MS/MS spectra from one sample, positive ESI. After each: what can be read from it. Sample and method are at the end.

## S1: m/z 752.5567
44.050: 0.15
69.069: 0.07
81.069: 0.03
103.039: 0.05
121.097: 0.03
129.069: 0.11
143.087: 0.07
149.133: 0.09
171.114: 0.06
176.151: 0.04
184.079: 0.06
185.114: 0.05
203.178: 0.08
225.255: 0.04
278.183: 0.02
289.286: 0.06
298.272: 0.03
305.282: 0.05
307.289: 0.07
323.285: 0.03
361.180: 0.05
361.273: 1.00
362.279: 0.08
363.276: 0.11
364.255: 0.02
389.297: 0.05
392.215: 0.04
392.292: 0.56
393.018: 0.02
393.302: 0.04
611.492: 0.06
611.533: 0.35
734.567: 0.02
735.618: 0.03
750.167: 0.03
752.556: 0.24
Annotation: Assigned ions: 361.273 C23H37O3+, 203.178 C15H23+, 149.133 C11H17+, 129.069 C10H9+, 69.069 C5H9+, 44.050 C2H6N+. Tentatively the lipid PE O-38:5 (C43H78NO7P, [M+H]+). (p = 0.57). It comes off at 1.9 min.

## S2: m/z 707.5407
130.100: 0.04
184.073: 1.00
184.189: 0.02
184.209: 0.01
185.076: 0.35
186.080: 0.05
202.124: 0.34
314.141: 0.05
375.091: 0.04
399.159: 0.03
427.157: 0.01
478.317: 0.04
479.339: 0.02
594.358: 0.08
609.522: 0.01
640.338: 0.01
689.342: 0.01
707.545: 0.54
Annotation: Probably PC 30:0, C38H76NO8P, as [M+H]+. The selected precursor is its M+1 isotope peak. (p = 0.81). It comes off at 3.7 min.

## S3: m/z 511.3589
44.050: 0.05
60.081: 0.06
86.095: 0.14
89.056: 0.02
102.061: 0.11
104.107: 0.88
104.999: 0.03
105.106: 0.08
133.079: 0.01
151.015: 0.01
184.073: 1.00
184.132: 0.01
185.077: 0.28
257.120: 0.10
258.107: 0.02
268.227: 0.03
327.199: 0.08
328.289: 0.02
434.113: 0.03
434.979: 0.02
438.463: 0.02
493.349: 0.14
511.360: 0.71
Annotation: Losses from the precursor: H2O to 493.349. Small ions: 104.107 C5H14NO+, 86.095 C5H12N+, 60.081 C3H10N+. It comes off at 4.7 min.

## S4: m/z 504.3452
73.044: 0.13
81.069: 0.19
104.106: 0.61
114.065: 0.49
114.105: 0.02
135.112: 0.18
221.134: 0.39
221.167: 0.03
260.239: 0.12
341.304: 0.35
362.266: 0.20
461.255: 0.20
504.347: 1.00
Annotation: Tentatively the lipid LPC O-18:3 (C26H50NO6P, [M+H]+). It comes off at 3.8 min.

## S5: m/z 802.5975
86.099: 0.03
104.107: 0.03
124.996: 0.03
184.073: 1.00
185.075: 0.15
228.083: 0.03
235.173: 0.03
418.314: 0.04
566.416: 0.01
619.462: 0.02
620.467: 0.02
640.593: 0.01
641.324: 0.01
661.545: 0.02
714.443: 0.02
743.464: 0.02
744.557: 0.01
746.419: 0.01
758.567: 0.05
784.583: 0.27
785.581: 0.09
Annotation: Probably PC 36:2;O, C44H84NO9P, as [M+H]+. (p = 0.90). It comes off at 2.3 min.

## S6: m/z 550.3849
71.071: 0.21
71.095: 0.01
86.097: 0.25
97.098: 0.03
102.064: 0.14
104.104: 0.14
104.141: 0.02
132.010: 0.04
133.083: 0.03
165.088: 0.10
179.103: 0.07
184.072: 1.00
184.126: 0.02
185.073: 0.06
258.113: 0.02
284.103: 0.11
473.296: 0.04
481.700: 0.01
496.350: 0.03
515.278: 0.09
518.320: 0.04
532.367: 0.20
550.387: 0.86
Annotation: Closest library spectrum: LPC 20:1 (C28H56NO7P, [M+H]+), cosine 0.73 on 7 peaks; too weak to name it. Small ions: 86.097 C5H12N+. It comes off at 1.9 min.

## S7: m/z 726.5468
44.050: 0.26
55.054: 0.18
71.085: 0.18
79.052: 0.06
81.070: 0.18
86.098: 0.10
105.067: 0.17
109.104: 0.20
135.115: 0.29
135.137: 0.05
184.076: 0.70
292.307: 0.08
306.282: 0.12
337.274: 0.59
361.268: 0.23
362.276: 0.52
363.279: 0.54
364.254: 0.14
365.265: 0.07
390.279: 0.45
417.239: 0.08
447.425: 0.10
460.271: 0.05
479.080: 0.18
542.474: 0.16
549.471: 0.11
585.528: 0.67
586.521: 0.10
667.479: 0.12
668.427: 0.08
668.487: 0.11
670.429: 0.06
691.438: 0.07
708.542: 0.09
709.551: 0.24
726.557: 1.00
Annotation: Losses from the precursor: C2H8NO4P to 585.528. Small ions: 81.070 C6H9+, 71.085 C5H11+, 44.050 C2H6N+. It comes off at 3.5 min.

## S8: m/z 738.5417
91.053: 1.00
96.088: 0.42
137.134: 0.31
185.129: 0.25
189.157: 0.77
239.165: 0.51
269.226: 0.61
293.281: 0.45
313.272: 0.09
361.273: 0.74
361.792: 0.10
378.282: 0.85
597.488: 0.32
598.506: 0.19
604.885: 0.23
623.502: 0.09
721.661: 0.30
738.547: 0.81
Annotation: Fragment formulas: 361.273 C23H37O3+, 91.053 C7H7+. Tentative composition C42H77NO7P+. It comes off at 3.4 min.

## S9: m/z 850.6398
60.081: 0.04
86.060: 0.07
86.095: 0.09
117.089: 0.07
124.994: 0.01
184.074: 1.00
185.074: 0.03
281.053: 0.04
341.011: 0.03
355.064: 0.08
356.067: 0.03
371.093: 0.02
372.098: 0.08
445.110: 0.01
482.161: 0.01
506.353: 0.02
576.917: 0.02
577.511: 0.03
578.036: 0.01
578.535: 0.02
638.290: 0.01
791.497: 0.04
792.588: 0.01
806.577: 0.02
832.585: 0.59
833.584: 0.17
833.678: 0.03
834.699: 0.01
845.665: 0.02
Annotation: Small ions: 86.095 C5H12N+, 86.060 C4H8NO+. It comes off at 3.2 min.

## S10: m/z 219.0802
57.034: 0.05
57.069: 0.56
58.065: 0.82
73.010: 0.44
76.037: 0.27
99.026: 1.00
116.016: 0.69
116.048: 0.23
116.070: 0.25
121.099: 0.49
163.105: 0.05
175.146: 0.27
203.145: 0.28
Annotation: Tentative composition C8H15N2O3S+. (p = 0.64). It comes off at 3.4 min.
Structure candidates for C8H14N2O3S [M+H]+, most likely first: CC1(C)NC(C(=O)NCC(=O)O)CS1 (in silico), p=12%; other, p=88%

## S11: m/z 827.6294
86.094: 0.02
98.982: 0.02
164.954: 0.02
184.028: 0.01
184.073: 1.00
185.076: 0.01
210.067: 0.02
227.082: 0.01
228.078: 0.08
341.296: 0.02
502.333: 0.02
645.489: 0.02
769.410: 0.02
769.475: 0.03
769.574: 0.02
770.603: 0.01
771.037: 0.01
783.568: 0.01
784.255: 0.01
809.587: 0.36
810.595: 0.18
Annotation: Tentatively the lipid PC 38:4 (C46H84NO8P, [M+NH4]+). Another ion of the same compound would help confirm this. (p = 0.56). It comes off at 3.4 min.

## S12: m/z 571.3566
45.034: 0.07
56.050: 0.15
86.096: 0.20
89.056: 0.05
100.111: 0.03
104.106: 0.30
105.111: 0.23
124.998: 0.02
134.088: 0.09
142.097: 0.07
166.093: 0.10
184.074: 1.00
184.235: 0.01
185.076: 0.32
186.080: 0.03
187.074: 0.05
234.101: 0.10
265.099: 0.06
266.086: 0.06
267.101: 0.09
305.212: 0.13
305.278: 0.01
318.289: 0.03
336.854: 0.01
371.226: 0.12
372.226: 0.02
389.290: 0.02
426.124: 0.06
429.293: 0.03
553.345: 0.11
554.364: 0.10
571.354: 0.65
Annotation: Losses from the precursor: H2O to 553.345. Small ions: 104.106 C5H14NO+, 86.096 C5H12N+, 56.050 C3H6N+. It comes off at 4.7 min.

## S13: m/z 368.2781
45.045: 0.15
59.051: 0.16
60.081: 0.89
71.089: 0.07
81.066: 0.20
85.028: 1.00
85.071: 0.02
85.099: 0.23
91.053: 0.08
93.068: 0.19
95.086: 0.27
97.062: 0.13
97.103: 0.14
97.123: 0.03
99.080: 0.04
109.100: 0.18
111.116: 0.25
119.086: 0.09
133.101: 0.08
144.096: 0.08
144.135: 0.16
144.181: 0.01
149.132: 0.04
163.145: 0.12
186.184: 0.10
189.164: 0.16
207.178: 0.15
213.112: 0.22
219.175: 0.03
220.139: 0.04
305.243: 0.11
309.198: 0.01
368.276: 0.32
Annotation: Fragments: 111.116 C8H15+, 95.086 C7H11+, 85.028 C4H5O2+, 60.081 C3H10N+. Tentative composition C21H38NO4+. (p = 0.89). It comes off at 2.7 min.

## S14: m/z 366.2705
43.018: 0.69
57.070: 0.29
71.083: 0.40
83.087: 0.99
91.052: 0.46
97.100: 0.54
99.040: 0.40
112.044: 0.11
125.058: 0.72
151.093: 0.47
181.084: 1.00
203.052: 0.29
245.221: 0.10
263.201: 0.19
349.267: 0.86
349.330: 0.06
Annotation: Small ions: 83.087 C6H11+, 57.070 C4H9+, 43.018 C2H3O+. It comes off at 1.9 min.

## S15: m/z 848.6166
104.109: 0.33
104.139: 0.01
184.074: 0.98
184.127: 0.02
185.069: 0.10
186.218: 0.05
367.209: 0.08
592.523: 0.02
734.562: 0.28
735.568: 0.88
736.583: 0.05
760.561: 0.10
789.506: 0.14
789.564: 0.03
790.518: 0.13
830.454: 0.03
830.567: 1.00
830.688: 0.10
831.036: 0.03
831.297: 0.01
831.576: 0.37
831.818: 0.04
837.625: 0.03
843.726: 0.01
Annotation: Main product ions: 760.561 C45H79NO6P+, 735.568 C44H80O6P+, 734.562 C47H77NO3P+. Tentative composition C49H87NO8P+. (p = 0.73). It comes off at 4.6 min.

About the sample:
Source: Homo sapiens
Instrument: 6545 Q-TOF LC/MS
Run details: dose: 10 uL injection
Data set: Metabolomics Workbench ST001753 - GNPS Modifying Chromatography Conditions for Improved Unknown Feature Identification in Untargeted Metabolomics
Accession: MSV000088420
